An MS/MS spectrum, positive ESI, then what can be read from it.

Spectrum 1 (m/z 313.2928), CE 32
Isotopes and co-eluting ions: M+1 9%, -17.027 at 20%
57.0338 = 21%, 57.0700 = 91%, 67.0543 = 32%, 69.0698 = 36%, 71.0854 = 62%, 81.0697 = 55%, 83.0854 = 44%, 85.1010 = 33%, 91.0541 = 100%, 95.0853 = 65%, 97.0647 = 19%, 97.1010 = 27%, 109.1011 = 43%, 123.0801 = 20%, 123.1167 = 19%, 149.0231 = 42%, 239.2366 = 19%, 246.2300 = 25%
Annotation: Ion C19H38NO2+, likely [M+NH4]+ of C19H34O2; structure open. The selected precursor is its M+1 isotope peak. (p = 0.82). Observed at 14.9 min.

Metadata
Species: Mus musculus
Instrument: Thermo Q Exactive HF hybrid Orbitrap
Medium: standard chow diet
Material: liver
Project: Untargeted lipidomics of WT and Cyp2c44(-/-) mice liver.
